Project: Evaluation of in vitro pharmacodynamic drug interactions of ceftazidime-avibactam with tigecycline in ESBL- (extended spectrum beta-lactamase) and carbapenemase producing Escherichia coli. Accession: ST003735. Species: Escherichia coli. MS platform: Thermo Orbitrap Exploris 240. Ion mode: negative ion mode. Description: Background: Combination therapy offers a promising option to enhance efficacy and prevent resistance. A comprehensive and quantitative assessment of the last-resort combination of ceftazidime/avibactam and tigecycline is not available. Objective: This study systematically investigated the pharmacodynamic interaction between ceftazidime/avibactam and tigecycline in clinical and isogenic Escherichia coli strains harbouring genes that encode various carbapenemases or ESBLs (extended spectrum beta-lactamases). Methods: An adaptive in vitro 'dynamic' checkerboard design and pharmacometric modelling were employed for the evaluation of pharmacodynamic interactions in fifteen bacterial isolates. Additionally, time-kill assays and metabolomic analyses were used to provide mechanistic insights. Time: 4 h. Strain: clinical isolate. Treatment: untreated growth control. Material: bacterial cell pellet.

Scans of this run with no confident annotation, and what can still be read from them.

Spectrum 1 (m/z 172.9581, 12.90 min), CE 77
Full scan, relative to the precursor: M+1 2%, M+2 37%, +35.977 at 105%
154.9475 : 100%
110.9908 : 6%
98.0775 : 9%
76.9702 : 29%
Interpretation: The ion is C2H5O5S2-. This scan alone may not settle the call.
Peak assignments: 154.9475 = C2H3O4S2- loss of H2O; 76.9702 = CHO2S- loss of CH4O3S

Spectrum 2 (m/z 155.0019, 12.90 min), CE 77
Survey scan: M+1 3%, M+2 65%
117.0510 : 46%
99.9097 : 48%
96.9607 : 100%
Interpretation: Ion C3H7O5S-, likely [M-H]- of C3H8O5S; structure open.
Peak assignments: 96.9607 = HO4S- loss of C3H6O

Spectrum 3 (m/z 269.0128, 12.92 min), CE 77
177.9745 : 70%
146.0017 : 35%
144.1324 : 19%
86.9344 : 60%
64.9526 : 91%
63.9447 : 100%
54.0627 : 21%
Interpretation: Likely inorganic or metal-containing ion.

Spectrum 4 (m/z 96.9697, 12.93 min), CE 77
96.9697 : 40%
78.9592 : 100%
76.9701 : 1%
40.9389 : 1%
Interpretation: The ion is CH2ClO3-. This scan alone may not settle the call.
Peak assignments: 96.9697 = CH2ClO3- (precursor); 78.9592 = CClO2- loss of H2O

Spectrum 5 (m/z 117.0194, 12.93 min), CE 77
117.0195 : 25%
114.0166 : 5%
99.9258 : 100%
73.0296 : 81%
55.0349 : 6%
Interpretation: The ion is C4H5O4-. The spectrum may be mixed.

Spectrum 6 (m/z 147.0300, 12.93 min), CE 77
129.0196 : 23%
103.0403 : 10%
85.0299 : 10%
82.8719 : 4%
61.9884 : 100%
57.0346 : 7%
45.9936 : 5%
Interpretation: The ion is C5H7O5-. Some main peaks are unassigned, so the spectrum may be mixed. The spectrum may be mixed.

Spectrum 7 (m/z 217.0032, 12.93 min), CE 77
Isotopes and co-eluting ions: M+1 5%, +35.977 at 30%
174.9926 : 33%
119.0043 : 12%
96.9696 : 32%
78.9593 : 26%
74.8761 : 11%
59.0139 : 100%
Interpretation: Neutral losses: C2H2O to 174.9926. Candidate ion formulas, none certain: C4H11O6P2- (80% of fragment height). Top candidate: [M-H]- of C4H12O6P2. If C4H11O6P2-: main product ions: 174.9926 C2H9O5P2-, 119.0043 H9O3P2-, 78.9593 O3P-, 59.0139 C2H3O2-. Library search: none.

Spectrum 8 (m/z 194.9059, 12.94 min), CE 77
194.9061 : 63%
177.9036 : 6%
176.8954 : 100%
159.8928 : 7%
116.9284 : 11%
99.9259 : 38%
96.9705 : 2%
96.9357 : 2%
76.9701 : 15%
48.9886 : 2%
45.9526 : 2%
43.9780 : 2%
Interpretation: Likely inorganic or metal-containing ion.

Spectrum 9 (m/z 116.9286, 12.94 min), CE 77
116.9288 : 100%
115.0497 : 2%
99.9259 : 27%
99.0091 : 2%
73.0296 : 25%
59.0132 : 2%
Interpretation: No confident formula. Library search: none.

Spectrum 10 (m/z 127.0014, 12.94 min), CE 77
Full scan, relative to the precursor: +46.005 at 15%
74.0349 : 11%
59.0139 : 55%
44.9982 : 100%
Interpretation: Reads as salt cluster ion (C3H4O4Na-). This scan alone may not settle the call.

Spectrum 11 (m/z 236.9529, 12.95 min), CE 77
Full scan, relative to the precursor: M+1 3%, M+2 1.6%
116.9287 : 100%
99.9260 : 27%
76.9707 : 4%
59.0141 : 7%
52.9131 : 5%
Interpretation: Likely inorganic or metal-containing ion. This scan alone may not settle the call.

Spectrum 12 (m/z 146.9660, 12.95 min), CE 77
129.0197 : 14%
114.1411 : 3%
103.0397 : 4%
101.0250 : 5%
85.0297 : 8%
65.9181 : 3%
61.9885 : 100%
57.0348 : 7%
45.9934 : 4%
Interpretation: No confident formula. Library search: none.

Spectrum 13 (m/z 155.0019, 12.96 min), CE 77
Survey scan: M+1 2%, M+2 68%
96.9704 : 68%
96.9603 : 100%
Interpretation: Ion formula probably C3H7O5S-.
Peak assignments: 96.9603 = HO4S- loss of C3H6O

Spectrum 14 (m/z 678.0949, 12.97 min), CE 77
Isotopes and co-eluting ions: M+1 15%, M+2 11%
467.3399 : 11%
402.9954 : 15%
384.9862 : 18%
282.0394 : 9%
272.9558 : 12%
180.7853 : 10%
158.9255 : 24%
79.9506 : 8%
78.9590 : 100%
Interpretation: Tentatively UDP-N-acetylmuramic acid, CC(=O)NC1C(OP(=O)(O)OP(=O)(O)OCC2OC(n3ccc(=O)[nH]c3=O)C(O)C2O)OC(CO)C(O)C1OC(C)C(=O)O (C20H31N3O19P2, [M-H]-). Class: Pyrimidine nucleotides.
Peak assignments: 282.0394 = C8H13NO8P-; 78.9590 = O3P-
Possible structures for C20H31N3O19P2 [M-H]- (probability): UDP-N-acetylmuramic acid, CC(=O)NC1C(OP(=O)(O)OP(=O)(O)OCC2OC(n3ccc(=O)[nH]c3=O)C(O)C2O)OC(CO)C(O)C1OC(C)C(=O)O: 0.69; CC(=O)NC1C(OP(=O)(O)OP(=O)(O)OCC2OC(n3ccc(=O)[nH]c3=O)C(O)C2O)OC(CO)C(O)C1OC(=O)CCO: 0.07; other: 0.24

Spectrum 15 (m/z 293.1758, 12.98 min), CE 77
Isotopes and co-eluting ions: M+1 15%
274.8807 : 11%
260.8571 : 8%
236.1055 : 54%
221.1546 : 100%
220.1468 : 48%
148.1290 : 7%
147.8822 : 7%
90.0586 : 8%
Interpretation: Candidate ion formulas, none certain: C17H25O4- (63% of fragment height). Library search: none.
